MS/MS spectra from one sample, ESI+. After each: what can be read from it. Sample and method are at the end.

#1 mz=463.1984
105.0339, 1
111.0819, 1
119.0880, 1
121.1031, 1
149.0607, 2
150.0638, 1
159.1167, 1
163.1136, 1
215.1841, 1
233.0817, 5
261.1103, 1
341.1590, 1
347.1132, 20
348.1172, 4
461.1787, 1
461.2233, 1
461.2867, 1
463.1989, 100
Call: Ion C22H32NaO9+, likely [M+Na]+ of C22H32O9; structure open. A better scan would help confirm this. Elutes at 321 s.

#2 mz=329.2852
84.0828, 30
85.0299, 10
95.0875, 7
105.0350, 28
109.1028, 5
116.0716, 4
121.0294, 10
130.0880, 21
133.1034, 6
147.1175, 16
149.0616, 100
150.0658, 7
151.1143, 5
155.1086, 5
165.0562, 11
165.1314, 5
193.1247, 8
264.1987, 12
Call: Fragments with one fitting formula: 109.1028 C8H13+, 95.0875 C7H11+, 85.0299 C4H5O2+, 84.0828 C5H10N+. Commonly read as 84.0828 (lysine or pipecolate immonium), though other structures fit. Elutes at 312 s.

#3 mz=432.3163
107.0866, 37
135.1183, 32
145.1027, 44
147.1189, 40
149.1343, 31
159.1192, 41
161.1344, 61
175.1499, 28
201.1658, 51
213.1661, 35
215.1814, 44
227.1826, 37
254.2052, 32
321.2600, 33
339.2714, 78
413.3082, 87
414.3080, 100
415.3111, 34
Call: Mass differences fit H2O to 414.3080. Ion formula C26H42NO4+; adduct and structure open. Likely class: Steroids and steroid derivatives. A better scan would help confirm this. Elutes at 319 s.

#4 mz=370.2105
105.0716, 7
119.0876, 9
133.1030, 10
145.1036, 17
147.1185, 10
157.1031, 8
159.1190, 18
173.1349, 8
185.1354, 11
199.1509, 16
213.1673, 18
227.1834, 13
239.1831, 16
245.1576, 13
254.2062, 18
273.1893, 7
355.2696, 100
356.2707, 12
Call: Unassigned. Elutes at 313 s.

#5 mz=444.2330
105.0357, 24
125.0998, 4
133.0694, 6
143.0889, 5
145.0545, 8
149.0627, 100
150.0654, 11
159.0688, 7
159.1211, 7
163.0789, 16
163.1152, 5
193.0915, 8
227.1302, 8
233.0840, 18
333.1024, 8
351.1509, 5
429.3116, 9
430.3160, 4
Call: Formula candidates: C24H34N3O3S+ (81% of fragment height). Elutes at 304 s.

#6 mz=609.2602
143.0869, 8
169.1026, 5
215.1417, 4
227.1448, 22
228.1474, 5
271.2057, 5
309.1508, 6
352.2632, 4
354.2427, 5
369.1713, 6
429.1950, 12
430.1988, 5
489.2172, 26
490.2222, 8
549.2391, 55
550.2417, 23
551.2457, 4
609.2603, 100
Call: Mass differences fit C2H4O2 to 549.2391, C6H12O6 to 429.1950. Ion C28H42NaO13+, likely [M+Na]+ of C28H42O13; structure open. A better scan would help confirm this. Elutes at 315 s.

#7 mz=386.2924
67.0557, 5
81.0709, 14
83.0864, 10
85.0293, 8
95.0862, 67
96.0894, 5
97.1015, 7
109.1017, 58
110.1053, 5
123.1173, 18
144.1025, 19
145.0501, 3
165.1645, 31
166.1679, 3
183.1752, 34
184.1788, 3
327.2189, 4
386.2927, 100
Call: Ion C21H40NO5+, likely [M+H]+ of C21H39NO5; structure open. Elutes at 326 s.

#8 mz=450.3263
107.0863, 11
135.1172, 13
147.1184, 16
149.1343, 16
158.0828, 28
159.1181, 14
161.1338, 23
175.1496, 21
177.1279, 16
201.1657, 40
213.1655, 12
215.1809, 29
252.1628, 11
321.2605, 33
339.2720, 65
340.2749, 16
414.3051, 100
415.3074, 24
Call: Mass differences fit 2 H2O to 414.3051. Peaks explained: 414.3051 C26H40NO3+, 339.2720 C24H35O+, 321.2605 C24H33+, 201.1657 C15H21+. [M+H]+ of C26H43NO5, probably Glycoursodeoxycholic acid, CC(CCC(=O)NCC(=O)O)C1CCC2C3C(O)CC4CC(O)CCC4(C)C3CCC12C. Likely class: Steroids and steroid derivatives. Elutes at 320 s.
Ranked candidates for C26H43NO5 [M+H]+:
- Glycoursodeoxycholic acid, CC(CCC(=O)NCC(=O)O)C1CCC2C3C(O)CC4CC(O)CCC4(C)C3CCC12C (84%)
- glycodeoxycholic acid, CC(CCC(=O)NCC(=O)O)C1CCC2C3CCC4CC(O)CCC4(C)C3CC(O)C12C (3%)
- something else (13%)

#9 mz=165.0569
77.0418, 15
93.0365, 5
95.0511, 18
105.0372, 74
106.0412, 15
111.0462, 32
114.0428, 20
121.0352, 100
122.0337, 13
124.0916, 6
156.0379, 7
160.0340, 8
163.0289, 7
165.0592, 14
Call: Mass differences fit C2H4O2 to 105.0372. Ion formula probably C9H9O3+. A better scan would help confirm this. Much of the strong signal is not assigned to this ion. Elutes at 314 s.

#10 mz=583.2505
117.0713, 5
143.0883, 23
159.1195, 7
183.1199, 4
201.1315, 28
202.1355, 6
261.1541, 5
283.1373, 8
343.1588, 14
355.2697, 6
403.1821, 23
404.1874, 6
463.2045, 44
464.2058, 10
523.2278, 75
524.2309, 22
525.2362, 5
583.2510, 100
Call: Mass differences fit C2H4O2 to 523.2278. Ion formula probably C33H35N4O6+. A better scan would help confirm this. Elutes at 304 s.
Ranked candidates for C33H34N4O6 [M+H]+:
- C=CC1=C(C)C(=O)NC1=Cc1[nH]c(Cc2[nH]c3c(c2CCC(=O)O)C(C)C2=C(C=C)C(=O)NC2=C3)c(CCC(=O)O)c1C (5%)
- C=Cc1c(C=C2NC(=O)C(CCC(=O)O)=C2C)[nH]c(C=c2[nH]c(=CC3=NC(=O)C(CCC(=O)O)=C3C)c(C)c2C=C)c1C (5%)
- C=CC1=C(C)C(=Cc2[nH]c(C=C3NC(=O)C(CCC(=O)O)=C3C)c(C)c2C=C)N=C1C=C1NC(=O)C(CCC(=O)O)=C1C (3%)
- something else (87%)

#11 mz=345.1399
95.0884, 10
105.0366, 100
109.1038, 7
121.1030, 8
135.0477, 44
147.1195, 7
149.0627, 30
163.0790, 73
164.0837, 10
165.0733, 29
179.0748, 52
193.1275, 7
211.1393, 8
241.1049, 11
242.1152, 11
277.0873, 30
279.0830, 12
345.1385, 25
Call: Fragments with one fitting formula: 121.1030 C9H13+. Formula candidates: C17H21N4O2S+ (87% of fragment height). Elutes at 300 s.

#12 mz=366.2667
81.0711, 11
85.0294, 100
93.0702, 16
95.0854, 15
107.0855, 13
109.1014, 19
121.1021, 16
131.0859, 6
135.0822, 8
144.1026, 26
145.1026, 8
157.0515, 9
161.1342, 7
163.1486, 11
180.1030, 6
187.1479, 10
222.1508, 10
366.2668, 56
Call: Fragment formulas: 144.1026 C7H14NO2+, 85.0294 C4H5O2+. A weak lead: CAR 14:3, C21H35NO4, [M+H]+. Elutes at 323 s.

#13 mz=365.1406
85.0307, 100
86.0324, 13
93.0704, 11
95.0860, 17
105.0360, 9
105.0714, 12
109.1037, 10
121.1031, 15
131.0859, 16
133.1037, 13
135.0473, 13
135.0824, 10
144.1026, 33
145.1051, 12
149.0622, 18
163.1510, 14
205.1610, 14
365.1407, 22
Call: [M+Na]+ of C20H22O5; a weak lead is Di(propylene glycol) dibenzoate, CC(COCC(C)OC(=O)c1ccccc1)OC(=O)c1ccccc1 or something close to it. Another ion of the same compound would help confirm this. Elutes at 318 s.

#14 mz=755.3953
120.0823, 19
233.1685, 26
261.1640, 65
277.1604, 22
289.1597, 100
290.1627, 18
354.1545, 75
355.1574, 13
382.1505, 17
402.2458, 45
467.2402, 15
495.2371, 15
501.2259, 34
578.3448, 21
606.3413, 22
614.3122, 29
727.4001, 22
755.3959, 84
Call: Mass differences fit CO to 727.4001. Elutes at 310 s.

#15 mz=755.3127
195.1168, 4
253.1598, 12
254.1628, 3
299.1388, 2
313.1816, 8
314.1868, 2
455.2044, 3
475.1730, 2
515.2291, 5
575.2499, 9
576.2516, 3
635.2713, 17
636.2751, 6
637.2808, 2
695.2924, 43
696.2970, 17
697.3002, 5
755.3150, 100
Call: Mass differences fit C2H4O2 to 695.2924, C6H12O6 to 575.2499. Elutes at 329 s.

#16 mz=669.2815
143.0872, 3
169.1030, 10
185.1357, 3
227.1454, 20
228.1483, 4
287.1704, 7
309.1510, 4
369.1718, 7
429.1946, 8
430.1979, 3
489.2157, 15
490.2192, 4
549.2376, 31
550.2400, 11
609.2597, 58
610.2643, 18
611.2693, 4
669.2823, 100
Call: Mass differences fit C2H4O2 to 609.2597, C6H12O6 to 489.2157. Ion formula probably C30H46NaO15+. A better scan would help confirm this. Elutes at 319 s.

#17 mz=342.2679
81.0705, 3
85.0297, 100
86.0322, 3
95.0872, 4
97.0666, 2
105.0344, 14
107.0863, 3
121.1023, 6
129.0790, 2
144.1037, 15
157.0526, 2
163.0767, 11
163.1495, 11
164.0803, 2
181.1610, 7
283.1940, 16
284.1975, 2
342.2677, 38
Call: Mass differences fit C3H9N to 283.1940. Peaks explained: 283.1940 C16H27O4+, 144.1037 C7H14NO2+, 85.0297 C4H5O2+. A weak lead: CAR 12:1, C19H36NO4, [M]+. Elutes at 319 s.

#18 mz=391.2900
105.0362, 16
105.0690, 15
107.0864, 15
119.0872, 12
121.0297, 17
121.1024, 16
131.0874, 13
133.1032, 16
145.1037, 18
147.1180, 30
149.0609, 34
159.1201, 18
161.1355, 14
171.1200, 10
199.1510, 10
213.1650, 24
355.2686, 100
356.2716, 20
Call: Mass differences fit 2 H2O to 355.2686. Fragments with one fitting formula: 121.1024 C9H13+. Formula candidates: C21H43O4S+ (96% of fragment height). Elutes at 315 s.

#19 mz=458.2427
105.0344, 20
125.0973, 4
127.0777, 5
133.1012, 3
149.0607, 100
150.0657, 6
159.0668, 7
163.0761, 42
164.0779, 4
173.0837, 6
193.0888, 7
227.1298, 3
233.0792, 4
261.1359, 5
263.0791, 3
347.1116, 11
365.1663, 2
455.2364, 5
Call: Ion C22H36NO9+, likely [M+NH4]+ of C22H32O9; structure open. A better scan would help confirm this. Elutes at 323 s.

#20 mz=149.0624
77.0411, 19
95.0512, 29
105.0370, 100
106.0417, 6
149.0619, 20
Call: Formula candidates: C6H13O2S+ (80% of fragment height). If C6H13O2S+: assigned ions: 105.0370 C4H9OS+, 95.0512 C6H7O+, 77.0411 C3H9S+. Elutes at 308 s.

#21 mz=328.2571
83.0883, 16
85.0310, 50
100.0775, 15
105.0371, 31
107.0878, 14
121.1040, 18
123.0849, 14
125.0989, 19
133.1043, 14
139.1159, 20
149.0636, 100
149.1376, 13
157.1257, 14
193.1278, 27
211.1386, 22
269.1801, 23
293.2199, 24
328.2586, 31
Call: Mass differences fit H2O + NH3 to 293.2199. Fragments with one fitting formula: 107.0878 C8H11+. Elutes at 298 s.

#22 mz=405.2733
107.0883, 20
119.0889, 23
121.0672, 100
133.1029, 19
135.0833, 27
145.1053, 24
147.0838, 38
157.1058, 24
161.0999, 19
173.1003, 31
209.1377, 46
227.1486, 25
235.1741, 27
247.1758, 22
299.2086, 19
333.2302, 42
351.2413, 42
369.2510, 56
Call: Mass differences fit 2 H2O to 369.2510, 3 H2O to 351.2413. Elutes at 301 s.

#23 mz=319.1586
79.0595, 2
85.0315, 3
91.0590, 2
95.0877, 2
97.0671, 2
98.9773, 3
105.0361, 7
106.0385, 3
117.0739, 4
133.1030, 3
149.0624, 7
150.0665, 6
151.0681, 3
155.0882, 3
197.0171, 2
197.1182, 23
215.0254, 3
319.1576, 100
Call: Fragments with one fitting formula: 95.0877 C7H11+. Elutes at 306 s.

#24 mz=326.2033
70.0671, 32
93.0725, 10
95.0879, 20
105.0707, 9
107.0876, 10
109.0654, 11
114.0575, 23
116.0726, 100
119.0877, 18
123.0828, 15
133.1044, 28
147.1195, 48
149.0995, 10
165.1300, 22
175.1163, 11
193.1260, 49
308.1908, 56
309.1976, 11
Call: Fragments with one fitting formula: 165.1300 C11H17O+, 123.0828 C8H11O+, 116.0726 C5H10NO2+, 107.0876 C8H11+, 70.0671 C4H8N+. Commonly read as 70.0671 (proline immonium), though other structures fit. Elutes at 306 s.

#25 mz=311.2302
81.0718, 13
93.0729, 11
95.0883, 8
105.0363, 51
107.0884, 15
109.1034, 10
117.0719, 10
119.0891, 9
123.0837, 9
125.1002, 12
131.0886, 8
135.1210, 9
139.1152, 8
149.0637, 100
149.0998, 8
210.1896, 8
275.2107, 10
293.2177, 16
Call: Mass differences fit 2 H2O to 275.2107. Fragments with one fitting formula: 109.1034 C8H13+, 81.0718 C6H9+. Elutes at 296 s.

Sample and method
Species: Homo sapiens
MS platform: maXis
Preparation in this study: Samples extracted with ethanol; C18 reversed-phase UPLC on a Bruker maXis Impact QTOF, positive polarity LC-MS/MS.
Material: feces
Method: C18 RP-UPLC maXis Impact positive mode
Clinical group: healthy late preterm infant
Tags: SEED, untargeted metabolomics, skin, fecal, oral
